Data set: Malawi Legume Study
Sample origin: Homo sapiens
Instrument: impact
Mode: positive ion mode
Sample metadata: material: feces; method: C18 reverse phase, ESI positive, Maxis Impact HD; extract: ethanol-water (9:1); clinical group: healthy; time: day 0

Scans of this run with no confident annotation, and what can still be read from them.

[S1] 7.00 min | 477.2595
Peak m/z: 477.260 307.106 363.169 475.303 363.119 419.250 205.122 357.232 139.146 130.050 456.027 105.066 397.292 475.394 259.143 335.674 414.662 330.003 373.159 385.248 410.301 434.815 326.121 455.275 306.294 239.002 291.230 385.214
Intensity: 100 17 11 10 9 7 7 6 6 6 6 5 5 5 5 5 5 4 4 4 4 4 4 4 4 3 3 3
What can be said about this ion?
Mass differences fit HPO3 to 397.292. Fragments with one fitting formula: 130.050 C5H8NO3+.

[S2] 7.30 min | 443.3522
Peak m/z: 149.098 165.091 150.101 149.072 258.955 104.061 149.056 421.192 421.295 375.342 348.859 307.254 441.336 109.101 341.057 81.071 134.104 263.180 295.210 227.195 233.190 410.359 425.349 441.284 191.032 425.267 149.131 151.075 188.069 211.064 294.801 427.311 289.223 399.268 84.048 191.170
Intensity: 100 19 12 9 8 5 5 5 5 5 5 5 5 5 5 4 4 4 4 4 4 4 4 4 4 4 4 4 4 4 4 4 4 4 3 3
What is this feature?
The ion is C29H47O3+. Much of the strong signal is not assigned to this ion.

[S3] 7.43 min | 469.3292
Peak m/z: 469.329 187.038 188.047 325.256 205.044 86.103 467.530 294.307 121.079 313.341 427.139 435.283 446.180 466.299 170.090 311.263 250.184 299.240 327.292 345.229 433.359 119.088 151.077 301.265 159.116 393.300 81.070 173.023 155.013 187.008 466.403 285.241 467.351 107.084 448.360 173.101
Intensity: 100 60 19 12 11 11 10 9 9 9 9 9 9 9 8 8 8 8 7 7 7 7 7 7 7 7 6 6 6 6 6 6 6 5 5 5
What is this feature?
Best ion formula, uncertain: C30H45O4+. This scan alone may not settle the call.
